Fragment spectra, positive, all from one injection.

{"Title": "F1", "Precursor": 198.0768, "PrecursorCharge": "1+", "mz": [70.066, 74.097, 86.097, 95.061, 110.072, 112.051, 112.076, 115.087, 124.076, 126.056, 134.061, 152.071, 154.051, 154.098, 157.098, 162.056, 163.087, 180.066, 180.102, 181.110, 182.094, 198.077], "abundance": [1.000, 0.071, 0.106, 0.121, 0.073, 0.070, 0.728, 0.175, 0.071, 0.085, 0.162, 0.236, 0.087, 0.057, 0.085, 0.173, 0.055, 0.231, 0.075, 0.442, 0.124, 0.407], "ion": ["C4H8N+", "", "", "", "", "", "C6H10NO+ loss of C3H2O3", "", "C7H10NO+ loss of C2H2O3", "C6H8NO2+ loss of C3H4O2", "C8H8NO+ loss of CH2O2 + H2O", "C8H10NO2+ loss of CH2O2", "C7H8NO3+ loss of C2H4O", "", "", "C9H8NO2+ loss of 2 H2O", "", "C9H10NO3+ loss of H2O", "", "", "", "C9H12NO4+ precursor"]}
Likely formula C9H11NO4 ([M+H]+, ion C9H12NO4+). (p = 0.76). tR 0.8 min.

{"Title": "F2", "Precursor": 370.2079, "PrecursorCharge": "1+", "mz": [70.066, 72.082, 84.045, 84.082, 85.029, 86.097, 97.029, 107.050, 110.072, 116.071, 118.087, 128.071, 130.087, 132.102, 137.060, 142.123, 166.087, 209.129, 227.103, 237.029, 325.061, 353.136], "abundance": [0.329, 0.769, 0.042, 0.209, 0.115, 0.056, 0.047, 0.183, 0.155, 0.099, 1.000, 0.044, 0.120, 0.052, 0.046, 0.101, 0.039, 0.052, 0.099, 0.055, 0.048, 0.095], "ion": ["C4H8N+", "C4H10N+", "C4H6NO+", "C5H10N+", "C4H5O2+", "C5H12N+", "C5H5O2+", "C7H7O+", "", "C5H10NO2+", "C5H12NO2+", "C6H10NO2+", "C6H12NO2+", "C6H14NO2+", "C8H9O2+", "C8H16NO+", "", "", "", "", "", ""]}
Tentative composition C15H32NO9+. This ion alone may not settle the call. (p = 0.75). tR 0.8 min.

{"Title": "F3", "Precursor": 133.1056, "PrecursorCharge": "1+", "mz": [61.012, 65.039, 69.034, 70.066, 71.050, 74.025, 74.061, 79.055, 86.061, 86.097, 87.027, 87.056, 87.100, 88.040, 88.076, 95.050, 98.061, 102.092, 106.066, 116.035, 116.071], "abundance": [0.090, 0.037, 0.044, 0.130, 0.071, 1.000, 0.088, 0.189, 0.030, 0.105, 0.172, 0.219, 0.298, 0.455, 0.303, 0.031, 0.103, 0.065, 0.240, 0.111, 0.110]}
Likely formula C6H13NO2 ([M+H]+, ion C6H14NO2+). The selected precursor is its M+1 isotope peak. (p = 0.78). tR 0.8 min.

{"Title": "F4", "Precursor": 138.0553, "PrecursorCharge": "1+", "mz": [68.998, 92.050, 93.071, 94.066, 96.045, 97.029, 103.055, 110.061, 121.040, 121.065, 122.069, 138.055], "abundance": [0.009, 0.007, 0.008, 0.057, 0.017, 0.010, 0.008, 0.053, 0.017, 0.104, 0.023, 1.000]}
Ion formula C7H8NO2+; adduct and structure open. tR 0.8 min.

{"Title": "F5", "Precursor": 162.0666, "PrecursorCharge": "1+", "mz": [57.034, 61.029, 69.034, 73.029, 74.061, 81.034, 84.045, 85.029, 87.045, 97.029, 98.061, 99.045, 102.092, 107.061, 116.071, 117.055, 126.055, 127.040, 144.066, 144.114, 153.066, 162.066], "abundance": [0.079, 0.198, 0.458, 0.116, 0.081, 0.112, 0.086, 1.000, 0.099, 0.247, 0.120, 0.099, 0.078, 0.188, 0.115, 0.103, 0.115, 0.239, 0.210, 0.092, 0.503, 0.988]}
Tentative composition C8H8N3O+. This ion alone may not settle the call. Much of the strong signal is not assigned to this ion. tR 0.8 min.

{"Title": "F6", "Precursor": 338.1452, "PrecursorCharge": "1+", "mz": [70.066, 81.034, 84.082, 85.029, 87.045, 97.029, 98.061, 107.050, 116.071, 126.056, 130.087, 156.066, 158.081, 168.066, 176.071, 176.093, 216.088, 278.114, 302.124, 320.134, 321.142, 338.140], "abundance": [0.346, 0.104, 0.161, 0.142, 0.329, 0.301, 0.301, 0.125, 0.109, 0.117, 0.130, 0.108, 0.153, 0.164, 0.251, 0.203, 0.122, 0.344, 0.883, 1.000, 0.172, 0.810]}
Mass differences fit H2O to 320.134, 2 H2O to 302.124, C6H10O5 to 176.093, C6H12O6 to 158.081. Low-mass fragments fit 156.066 C7H10NO3+, 130.087 C6H12NO2+, 126.056 C6H8NO2+, 116.071 C5H10NO2+, 107.050 C7H7O+, 98.061 C5H8NO+, 97.029 C5H5O2+, 87.045 C4H7O2+, 84.082 C5H10N+, 81.034 C5H5O+. Possible markers: 84.082 (lysine or pipecolate immonium). tR 0.9 min.

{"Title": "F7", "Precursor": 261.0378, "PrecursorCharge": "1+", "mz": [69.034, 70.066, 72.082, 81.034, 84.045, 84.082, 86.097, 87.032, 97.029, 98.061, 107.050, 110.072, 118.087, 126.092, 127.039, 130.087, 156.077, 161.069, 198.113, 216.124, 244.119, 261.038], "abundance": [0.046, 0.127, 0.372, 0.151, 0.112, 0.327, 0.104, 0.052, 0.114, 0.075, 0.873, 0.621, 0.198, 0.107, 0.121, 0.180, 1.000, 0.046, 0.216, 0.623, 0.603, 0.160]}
Low-mass fragments fit 156.077 C6H10N3O2+, 127.039 C6H7O3+, 110.072 C5H8N3+, 107.050 C7H7O+, 98.061 C5H8NO+, 97.029 C5H5O2+, 84.082 C5H10N+, 84.045 C4H6NO+, 81.034 C5H5O+, 70.066 C4H8N+. Possible markers: 110.072 (histidine immonium), 84.082 (lysine or pipecolate immonium). tR 0.9 min.

{"Title": "F8", "Precursor": 298.1140, "PrecursorCharge": "1+", "mz": [69.034, 70.066, 73.029, 81.034, 84.082, 85.029, 87.045, 97.029, 99.045, 101.024, 107.050, 109.029, 119.034, 127.040, 145.050, 148.076, 174.077, 245.066, 263.077, 264.080, 280.120, 281.118], "abundance": [0.210, 0.150, 0.102, 0.199, 0.385, 0.324, 0.089, 1.000, 0.187, 0.453, 0.578, 0.764, 0.112, 0.687, 0.229, 0.102, 0.170, 0.207, 0.552, 0.098, 0.302, 0.120], "ion": ["C4H5O+", "C4H8N+", "C3H5O2+", "C5H5O+", "C5H10N+", "C4H5O2+", "C4H7O2+", "C5H5O2+", "C5H7O2+", "C4H5O3+", "C7H7O+", "C6H5O2+", "C4H7O4+", "C6H7O3+", "C6H9O4+", "C9H10NO+", "C7H12NO4+", "C10H13O7+ loss of 2 H2O + NH3", "C10H15O8+ loss of H2O + NH3", "", "", ""]}
Tentative composition C10H20NO9+. (p = 0.84). tR 0.9 min.

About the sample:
Source: Cyrtopodium glutiniferum
Instrument: Q Exactive Plus
Preparation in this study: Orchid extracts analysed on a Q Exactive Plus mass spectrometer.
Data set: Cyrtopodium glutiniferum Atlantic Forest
